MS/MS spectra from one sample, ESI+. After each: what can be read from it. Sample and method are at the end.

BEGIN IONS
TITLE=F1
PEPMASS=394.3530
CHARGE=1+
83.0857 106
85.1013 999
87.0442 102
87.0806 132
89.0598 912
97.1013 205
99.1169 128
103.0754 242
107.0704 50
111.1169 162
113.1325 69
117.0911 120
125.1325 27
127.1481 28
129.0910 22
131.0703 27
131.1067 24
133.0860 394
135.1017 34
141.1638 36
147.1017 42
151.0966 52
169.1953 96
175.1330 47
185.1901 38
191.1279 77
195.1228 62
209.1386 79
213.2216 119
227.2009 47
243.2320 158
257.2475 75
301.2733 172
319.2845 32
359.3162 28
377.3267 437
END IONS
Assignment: Low-mass fragments fit 169.1953 C12H25+, 133.0860 C6H13O3+, 117.0911 C6H13O2+, 113.1325 C8H17+, 111.1169 C8H15+, 103.0754 C5H11O2+, 99.1169 C7H15+, 97.1013 C7H13+, 89.0598 C4H9O2+, 87.0806 C5H11O+, 87.0442 C4H7O2+, 85.1013 C6H13+, 83.0857 C6H11+. Possible markers: 133.0860 (polyethylene glycol unit), 89.0598 (polyethylene glycol unit). It comes off at 11.1 min.

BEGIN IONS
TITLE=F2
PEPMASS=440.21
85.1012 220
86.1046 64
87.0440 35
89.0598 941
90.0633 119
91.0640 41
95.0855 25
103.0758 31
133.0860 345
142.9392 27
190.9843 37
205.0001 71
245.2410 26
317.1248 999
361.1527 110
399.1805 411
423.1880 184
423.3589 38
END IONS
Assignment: Low-mass fragments fit 133.0860 C6H13O3+, 89.0598 C4H9O2+, 85.1012 C6H13+. Possible markers: 133.0860 (polyethylene glycol unit), 89.0598 (polyethylene glycol unit). It comes off at 11.0 min.

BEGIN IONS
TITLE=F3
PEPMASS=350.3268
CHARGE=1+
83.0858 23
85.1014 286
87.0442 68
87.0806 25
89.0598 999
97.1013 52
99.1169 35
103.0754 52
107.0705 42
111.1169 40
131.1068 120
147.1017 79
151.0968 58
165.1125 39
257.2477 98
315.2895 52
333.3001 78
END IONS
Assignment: Low-mass fragments fit 151.0968 C6H15O4+, 147.1017 C7H15O3+, 131.1068 C7H15O2+, 103.0754 C5H11O2+, 97.1013 C7H13+, 89.0598 C4H9O2+, 87.0442 C4H7O2+, 85.1014 C6H13+. Possible markers: 89.0598 (polyethylene glycol unit). It comes off at 11.1 min.

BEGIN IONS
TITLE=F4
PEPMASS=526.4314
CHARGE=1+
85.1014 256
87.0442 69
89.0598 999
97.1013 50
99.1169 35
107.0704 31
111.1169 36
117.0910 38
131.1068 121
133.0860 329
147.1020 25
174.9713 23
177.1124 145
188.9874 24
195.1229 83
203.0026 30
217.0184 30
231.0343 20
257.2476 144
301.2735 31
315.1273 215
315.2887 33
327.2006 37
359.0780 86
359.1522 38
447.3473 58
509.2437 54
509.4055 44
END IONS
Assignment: Low-mass fragments fit 133.0860 C6H13O3+, 131.1068 C7H15O2+, 97.1013 C7H13+, 89.0598 C4H9O2+, 87.0442 C4H7O2+, 85.1014 C6H13+. Possible markers: 133.0860 (polyethylene glycol unit), 89.0598 (polyethylene glycol unit). It comes off at 11.0 min.

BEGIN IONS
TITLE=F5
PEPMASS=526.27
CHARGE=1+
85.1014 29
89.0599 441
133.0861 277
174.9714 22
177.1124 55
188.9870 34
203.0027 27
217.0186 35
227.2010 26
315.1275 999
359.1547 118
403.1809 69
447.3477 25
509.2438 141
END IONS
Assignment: Low-mass fragments fit 133.0861 C6H13O3+, 89.0599 C4H9O2+. Possible markers: 133.0861 (polyethylene glycol unit), 89.0599 (polyethylene glycol unit). It comes off at 11.0 min.

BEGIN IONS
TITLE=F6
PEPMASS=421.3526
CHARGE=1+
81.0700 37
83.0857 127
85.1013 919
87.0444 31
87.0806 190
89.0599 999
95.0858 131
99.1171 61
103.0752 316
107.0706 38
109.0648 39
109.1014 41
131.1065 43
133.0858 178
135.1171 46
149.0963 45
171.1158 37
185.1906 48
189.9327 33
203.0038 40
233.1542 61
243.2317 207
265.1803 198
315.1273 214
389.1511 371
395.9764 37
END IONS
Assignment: Low-mass fragments fit 99.1171 C7H15+, 95.0858 C7H11+, 89.0599 C4H9O2+, 87.0806 C5H11O+, 85.1013 C6H13+, 83.0857 C6H11+. Possible markers: 89.0599 (polyethylene glycol unit). It comes off at 11.0 min.

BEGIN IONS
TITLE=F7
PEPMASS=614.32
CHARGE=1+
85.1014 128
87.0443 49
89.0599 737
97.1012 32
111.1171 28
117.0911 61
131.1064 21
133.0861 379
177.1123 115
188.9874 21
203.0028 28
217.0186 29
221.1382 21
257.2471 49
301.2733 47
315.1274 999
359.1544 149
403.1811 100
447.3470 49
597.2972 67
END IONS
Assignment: Low-mass fragments fit 133.0861 C6H13O3+, 117.0911 C6H13O2+, 89.0599 C4H9O2+, 85.1014 C6H13+. Possible markers: 133.0861 (polyethylene glycol unit), 89.0599 (polyethylene glycol unit). It comes off at 11.0 min.

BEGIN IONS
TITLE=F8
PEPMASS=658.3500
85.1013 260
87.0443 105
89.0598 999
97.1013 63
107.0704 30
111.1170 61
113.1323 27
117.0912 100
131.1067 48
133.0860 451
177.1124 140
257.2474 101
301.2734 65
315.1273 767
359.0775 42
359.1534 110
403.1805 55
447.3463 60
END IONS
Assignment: Low-mass fragments fit 133.0860 C6H13O3+, 117.0912 C6H13O2+, 111.1170 C8H15+, 97.1013 C7H13+, 89.0598 C4H9O2+, 87.0443 C4H7O2+, 85.1013 C6H13+. Possible markers: 133.0860 (polyethylene glycol unit), 89.0598 (polyethylene glycol unit). It comes off at 11.0 min.

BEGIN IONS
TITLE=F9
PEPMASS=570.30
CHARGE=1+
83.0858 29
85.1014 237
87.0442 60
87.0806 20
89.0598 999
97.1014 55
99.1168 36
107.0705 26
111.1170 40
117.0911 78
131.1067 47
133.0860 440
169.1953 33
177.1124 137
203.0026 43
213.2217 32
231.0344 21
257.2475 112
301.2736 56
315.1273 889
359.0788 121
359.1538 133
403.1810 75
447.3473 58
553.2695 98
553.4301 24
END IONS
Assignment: Low-mass fragments fit 133.0860 C6H13O3+, 117.0911 C6H13O2+, 97.1014 C7H13+, 89.0598 C4H9O2+, 87.0442 C4H7O2+, 85.1014 C6H13+. Possible markers: 133.0860 (polyethylene glycol unit), 89.0598 (polyethylene glycol unit). It comes off at 11.0 min.

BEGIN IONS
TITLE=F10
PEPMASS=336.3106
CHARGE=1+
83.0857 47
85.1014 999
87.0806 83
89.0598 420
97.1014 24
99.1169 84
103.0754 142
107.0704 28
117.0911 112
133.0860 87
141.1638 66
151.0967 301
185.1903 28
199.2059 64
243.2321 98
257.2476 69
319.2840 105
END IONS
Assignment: Low-mass fragments fit 133.0860 C6H13O3+, 117.0911 C6H13O2+, 103.0754 C5H11O2+, 99.1169 C7H15+, 89.0598 C4H9O2+, 87.0806 C5H11O+, 85.1014 C6H13+. Possible markers: 89.0598 (polyethylene glycol unit). It comes off at 10.9 min.

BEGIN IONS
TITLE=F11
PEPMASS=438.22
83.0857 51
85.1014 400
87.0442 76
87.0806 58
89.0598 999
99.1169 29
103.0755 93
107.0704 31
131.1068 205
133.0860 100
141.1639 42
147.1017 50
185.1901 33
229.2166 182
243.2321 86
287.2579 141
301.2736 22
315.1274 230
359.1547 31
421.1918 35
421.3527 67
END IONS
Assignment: Low-mass fragments fit 133.0860 C6H13O3+, 131.1068 C7H15O2+, 103.0755 C5H11O2+, 89.0598 C4H9O2+, 87.0806 C5H11O+, 87.0442 C4H7O2+, 85.1014 C6H13+, 83.0857 C6H11+. Possible markers: 89.0598 (polyethylene glycol unit). It comes off at 11.0 min.

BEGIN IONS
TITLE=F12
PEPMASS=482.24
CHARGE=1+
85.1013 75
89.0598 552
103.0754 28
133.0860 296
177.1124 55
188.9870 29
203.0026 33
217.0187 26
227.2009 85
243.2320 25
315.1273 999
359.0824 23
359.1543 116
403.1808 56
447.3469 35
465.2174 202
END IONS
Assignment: Low-mass fragments fit 133.0860 C6H13O3+, 89.0598 C4H9O2+, 85.1013 C6H13+. Possible markers: 133.0860 (polyethylene glycol unit), 89.0598 (polyethylene glycol unit). It comes off at 11.0 min.

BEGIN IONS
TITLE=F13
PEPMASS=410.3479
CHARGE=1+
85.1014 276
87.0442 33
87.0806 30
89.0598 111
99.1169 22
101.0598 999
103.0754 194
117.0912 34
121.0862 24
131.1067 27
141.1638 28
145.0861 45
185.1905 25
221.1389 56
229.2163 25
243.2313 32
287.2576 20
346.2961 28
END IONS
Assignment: Low-mass fragments fit 103.0754 C5H11O2+, 101.0598 C5H9O2+, 89.0598 C4H9O2+, 85.1014 C6H13+. It comes off at 11.1 min.

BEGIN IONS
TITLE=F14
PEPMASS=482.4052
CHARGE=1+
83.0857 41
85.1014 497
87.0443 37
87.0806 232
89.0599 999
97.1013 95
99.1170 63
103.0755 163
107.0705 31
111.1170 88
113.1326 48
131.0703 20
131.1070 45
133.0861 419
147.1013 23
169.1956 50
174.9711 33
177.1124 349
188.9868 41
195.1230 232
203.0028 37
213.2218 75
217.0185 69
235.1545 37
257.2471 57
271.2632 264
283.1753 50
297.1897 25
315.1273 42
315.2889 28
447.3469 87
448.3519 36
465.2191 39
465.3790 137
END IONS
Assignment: Low-mass fragments fit 133.0861 C6H13O3+, 111.1170 C8H15+, 103.0755 C5H11O2+, 99.1170 C7H15+, 97.1013 C7H13+, 89.0599 C4H9O2+, 87.0806 C5H11O+, 85.1014 C6H13+. Possible markers: 133.0861 (polyethylene glycol unit), 89.0599 (polyethylene glycol unit). It comes off at 11.1 min.

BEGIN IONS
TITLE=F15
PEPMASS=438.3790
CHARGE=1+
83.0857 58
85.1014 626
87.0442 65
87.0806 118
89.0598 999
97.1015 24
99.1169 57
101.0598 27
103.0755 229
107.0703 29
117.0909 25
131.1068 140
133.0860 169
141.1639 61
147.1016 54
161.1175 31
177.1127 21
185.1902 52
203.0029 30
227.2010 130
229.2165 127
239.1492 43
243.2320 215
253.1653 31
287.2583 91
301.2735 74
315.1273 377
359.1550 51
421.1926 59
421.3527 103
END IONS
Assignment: Low-mass fragments fit 147.1016 C7H15O3+, 141.1639 C10H21+, 133.0860 C6H13O3+, 131.1068 C7H15O2+, 103.0755 C5H11O2+, 99.1169 C7H15+, 89.0598 C4H9O2+, 87.0806 C5H11O+, 87.0442 C4H7O2+, 85.1014 C6H13+, 83.0857 C6H11+. Possible markers: 133.0860 (polyethylene glycol unit), 89.0598 (polyethylene glycol unit). It comes off at 11.0 min.

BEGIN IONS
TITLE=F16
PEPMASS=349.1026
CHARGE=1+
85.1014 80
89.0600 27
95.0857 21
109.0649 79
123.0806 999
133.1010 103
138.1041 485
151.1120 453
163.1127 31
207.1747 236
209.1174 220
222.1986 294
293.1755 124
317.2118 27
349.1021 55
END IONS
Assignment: Low-mass fragments fit 151.1120 C10H15O+, 133.1010 C10H13+, 123.0806 C8H11O+, 109.0649 C7H9O+, 85.1014 C6H13+. It comes off at 11.1 min.

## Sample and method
Organism listed for the study: Pseudonitzschia
Acquired on: Q-Exactive
Study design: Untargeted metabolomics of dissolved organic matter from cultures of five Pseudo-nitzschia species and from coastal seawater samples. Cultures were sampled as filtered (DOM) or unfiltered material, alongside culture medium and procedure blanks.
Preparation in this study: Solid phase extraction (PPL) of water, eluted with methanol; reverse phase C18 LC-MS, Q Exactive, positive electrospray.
Extract: unfiltered
Setting: coastal seawater site
Material: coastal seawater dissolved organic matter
Title: Pseudonitzschia Metabolomes
